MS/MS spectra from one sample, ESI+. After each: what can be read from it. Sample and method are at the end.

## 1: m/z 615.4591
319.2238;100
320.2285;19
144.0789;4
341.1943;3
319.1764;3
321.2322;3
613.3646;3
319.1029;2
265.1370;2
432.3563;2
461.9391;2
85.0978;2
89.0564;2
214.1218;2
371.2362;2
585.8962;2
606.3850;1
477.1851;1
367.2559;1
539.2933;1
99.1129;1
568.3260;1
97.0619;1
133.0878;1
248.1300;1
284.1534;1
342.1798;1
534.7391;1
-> Ion formula probably C36H64NaO6+. This scan alone may not settle the call. Confidence 0.84. Eluted at 377 s.
Fragment ions: 319.2238: C18H32NaO3+

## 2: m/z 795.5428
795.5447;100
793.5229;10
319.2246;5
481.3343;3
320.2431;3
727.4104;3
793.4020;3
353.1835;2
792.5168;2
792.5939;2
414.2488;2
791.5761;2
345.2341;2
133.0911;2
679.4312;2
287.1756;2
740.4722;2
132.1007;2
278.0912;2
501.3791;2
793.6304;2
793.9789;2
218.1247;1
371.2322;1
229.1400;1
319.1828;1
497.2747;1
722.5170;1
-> Ion formula probably C39H80NaO14+. Another ion of the same compound would help confirm this. Eluted at 378 s.

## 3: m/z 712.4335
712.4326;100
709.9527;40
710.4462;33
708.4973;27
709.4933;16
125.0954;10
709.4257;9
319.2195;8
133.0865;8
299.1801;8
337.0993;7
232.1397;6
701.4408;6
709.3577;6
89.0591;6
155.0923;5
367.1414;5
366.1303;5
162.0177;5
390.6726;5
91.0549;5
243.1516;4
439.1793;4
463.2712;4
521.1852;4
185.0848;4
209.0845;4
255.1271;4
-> Fragments with one fitting formula: 155.0923 C6H11N4O+, 133.0865 C6H13O3+, 91.0549 C7H7+, 89.0591 C4H9O2+. Often a marker: 133.0865 (polyethylene glycol unit); isomers are possible. Eluted at 378 s.

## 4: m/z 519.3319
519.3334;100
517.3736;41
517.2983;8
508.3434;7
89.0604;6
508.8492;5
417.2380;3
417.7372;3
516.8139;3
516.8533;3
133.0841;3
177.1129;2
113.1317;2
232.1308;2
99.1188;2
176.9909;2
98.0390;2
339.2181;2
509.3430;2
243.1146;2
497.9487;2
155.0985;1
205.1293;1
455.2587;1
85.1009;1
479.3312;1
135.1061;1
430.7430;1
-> Ion formula probably C30H47O7+. This spectrum alone may not be enough to confirm it. Eluted at 380 s.

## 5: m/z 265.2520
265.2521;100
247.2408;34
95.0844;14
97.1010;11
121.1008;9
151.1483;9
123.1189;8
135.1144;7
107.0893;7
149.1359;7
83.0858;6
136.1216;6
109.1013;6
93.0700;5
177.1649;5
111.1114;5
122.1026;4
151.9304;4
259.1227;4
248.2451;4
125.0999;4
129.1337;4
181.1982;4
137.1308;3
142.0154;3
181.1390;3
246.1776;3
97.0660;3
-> Ion formula C18H33O+; adduct and structure open. This scan alone may not settle the call. Confidence 0.98. Eluted at 383 s.
Fragment ions: 83.0858: C6H11+; 93.0700: C7H9+; 95.0844: C7H11+; 97.1010: C7H13+; 109.1013: C8H13+; 121.1008: C9H13+; 151.1483: C11H19+; 247.2408: C18H31+ (H2O lost); 265.2521: C18H33O+ (precursor)

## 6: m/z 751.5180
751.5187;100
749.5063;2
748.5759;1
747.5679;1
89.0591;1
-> Ion formula C37H76NaO13+; adduct and structure open. Another ion of the same compound would help confirm this. Eluted at 383 s.

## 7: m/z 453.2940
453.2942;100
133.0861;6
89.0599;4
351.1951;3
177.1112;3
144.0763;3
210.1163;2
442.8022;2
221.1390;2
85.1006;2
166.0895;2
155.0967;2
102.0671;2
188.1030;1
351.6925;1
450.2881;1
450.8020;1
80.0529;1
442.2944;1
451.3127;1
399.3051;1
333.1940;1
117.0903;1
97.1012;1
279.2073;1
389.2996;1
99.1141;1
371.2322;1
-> Fragments with one fitting formula: 144.0763 C5H10N3O2+, 133.0861 C6H13O3+, 97.1012 C7H13+, 89.0599 C4H9O2+, 85.1006 C6H13+. Often a marker: 133.0861 (polyethylene glycol unit), 89.0599 (polyethylene glycol unit); isomers are possible. Eluted at 391 s.

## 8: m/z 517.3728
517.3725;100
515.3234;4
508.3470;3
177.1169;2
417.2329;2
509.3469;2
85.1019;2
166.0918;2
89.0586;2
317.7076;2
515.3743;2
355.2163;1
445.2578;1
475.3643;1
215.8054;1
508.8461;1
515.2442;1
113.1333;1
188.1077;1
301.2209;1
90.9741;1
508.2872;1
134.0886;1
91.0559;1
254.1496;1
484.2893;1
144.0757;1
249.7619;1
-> Ion formula probably C26H54NaO8+. This scan alone may not settle the call. Eluted at 392 s.

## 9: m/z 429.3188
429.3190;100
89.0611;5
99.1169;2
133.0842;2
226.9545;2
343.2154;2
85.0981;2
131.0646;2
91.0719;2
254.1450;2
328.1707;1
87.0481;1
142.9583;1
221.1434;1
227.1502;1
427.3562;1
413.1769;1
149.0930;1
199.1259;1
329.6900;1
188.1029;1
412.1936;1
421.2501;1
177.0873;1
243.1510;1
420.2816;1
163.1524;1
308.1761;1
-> Ion formula probably C22H46NaO6+. This scan alone may not settle the call. Eluted at 393 s.

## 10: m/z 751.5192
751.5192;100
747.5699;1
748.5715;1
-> Ion formula C37H76NaO13+; adduct and structure open. Another ion of the same compound would help confirm this. Eluted at 394 s.

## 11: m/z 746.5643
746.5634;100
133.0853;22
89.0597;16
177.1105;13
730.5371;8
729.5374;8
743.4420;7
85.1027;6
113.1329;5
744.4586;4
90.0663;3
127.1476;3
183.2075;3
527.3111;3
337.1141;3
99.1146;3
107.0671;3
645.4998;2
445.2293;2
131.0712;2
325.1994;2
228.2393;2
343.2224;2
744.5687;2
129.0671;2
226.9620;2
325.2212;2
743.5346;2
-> Ion C37H80NO13+, likely [M+NH4]+ of C37H76O13; structure open. Eluted at 395 s.

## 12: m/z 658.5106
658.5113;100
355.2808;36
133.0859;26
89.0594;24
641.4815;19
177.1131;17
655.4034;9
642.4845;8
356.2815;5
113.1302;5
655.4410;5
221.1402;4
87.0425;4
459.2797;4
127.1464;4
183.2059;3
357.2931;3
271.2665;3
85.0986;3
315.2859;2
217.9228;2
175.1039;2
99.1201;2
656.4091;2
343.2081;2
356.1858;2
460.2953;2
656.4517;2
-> Ion formula C33H72NO11+; adduct and structure open. This scan alone may not settle the call. Eluted at 396 s.

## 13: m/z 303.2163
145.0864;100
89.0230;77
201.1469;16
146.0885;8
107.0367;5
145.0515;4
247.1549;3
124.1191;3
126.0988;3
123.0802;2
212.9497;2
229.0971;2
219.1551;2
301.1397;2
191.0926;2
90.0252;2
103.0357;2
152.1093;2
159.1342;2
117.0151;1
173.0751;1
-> Ion C16H31O5+, likely [M+H]+ of C16H30O5; structure open. This scan alone may not settle the call. Confidence 0.92. Eluted at 396 s.
Ranked candidates for C16H30O5 [M+H]+: dibutyl 2-butoxybutanedioate, CCCCOC(=O)CC(OCCCC)C(=O)OCCCC: 0.45; bis(2-methylpropyl) 2-(2-methylpropoxy)butanedioate, CC(C)COC(=O)CC(OCC(C)C)C(=O)OCC(C)C: 0.13; other: 0.42
Fragment ions: 89.0230: C3H5O3+; 145.0864: C7H13O3+

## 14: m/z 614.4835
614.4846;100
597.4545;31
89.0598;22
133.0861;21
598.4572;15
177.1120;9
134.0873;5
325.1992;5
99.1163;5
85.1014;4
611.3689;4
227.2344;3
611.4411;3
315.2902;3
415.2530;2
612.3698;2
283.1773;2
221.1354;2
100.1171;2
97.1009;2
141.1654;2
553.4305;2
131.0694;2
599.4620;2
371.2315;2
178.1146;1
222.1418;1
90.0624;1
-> [M+NH4]+ of C31H64O10; a weak lead is CCCCCCCCCCCCCOCCOCCOCCOCCOCCOCCOCCOCCOCCO or something close to it. Likely class: Organooxygen compounds. Confidence 0.51. Eluted at 397 s.
Ranked candidates for C31H64O10 [M+NH4]+: CCCCCCCCCCCCCOCCOCCOCCOCCOCCOCCOCCOCCOCCO: 0.37; CC(C)CCCCCCCCCCOCCOCCOCCOCCOCCOCCOCCOCCOCCO: 0.06; CCCCCCCCCCC(C)COCCOCCOCCOCCOCCOCCOCCOCCOCCO: 0.04; other: 0.53
Fragment ions: 85.1014: C6H13+; 89.0598: C4H9O2+; 97.1009: C7H13+; 99.1163: C7H15+; 131.0694: C6H11O3+; 133.0861: C6H13O3+; 177.1120: C8H17O4+; 315.2902: C19H39O3+; 325.1992: C18H29O5+; 415.2530: C18H39O10+; 553.4305: C29H61O9+ (C2H7NO lost); 597.4545: C31H65O10+ (NH3 lost); 614.4846: C31H68NO10+ (precursor)

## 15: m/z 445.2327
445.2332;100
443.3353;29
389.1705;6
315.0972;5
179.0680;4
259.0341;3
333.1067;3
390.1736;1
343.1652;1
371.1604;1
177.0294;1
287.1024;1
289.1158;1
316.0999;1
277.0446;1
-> Ion formula probably C20H39NaO7P+. Eluted at 397 s.

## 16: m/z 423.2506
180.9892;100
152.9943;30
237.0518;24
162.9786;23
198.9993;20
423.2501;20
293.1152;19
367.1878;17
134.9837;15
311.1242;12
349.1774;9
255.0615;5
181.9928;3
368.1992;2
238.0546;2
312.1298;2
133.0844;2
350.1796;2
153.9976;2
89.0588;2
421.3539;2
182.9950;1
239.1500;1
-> [M+H]+ of C20H39O7P, probably dibutyl 2-dibutoxyphosphorylbutanedioate, CCCCOC(=O)CC(C(=O)OCCCC)P(=O)(OCCCC)OCCCC. Confidence 0.76. Eluted at 398 s.
Ranked candidates for C20H39O7P [M+H]+: dibutyl 2-dibutoxyphosphorylbutanedioate, CCCCOC(=O)CC(C(=O)OCCCC)P(=O)(OCCCC)OCCCC: 0.76; other: 0.24
Fragment ions: 134.9837: C3H4O4P+; 152.9943: C3H6O5P+; 162.9786: C4H4O5P+; 180.9892: C4H6O6P+; 198.9993: C4H8O7P+; 237.0518: C8H14O6P+; 255.0615: C8H16O7P+; 293.1152: C12H22O6P+; 311.1242: C12H24O7P+; 349.1774: C16H30O6P+ (C4H10O lost); 367.1878: C16H32O7P+ (C4H8 lost); 423.2501: C20H40O7P+ (precursor)

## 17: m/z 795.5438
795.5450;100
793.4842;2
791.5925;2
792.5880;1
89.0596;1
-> Ion formula probably C39H80NaO14+. Another ion of the same compound would help confirm this. Eluted at 399 s.

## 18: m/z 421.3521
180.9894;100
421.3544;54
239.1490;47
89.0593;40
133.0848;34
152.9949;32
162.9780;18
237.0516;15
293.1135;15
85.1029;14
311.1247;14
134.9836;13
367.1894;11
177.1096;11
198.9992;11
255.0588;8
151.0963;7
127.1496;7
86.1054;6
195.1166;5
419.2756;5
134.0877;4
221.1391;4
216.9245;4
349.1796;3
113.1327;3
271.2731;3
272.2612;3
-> Ion C23H49O6+, likely [M+H]+ of C23H48O6; structure open. Some main peaks are unassigned, so the spectrum may be mixed. Eluted at 400 s.

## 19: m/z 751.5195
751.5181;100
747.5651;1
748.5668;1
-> Ion formula probably C37H76NaO13+. Another ion of the same compound would help confirm this. Eluted at 401 s.

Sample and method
Organism or sample type: Homo sapiens
Mass spectrometer: maXis
Material: feces
Title: Danone fermentation study
Tags: fecal, fermentation, fermented foods
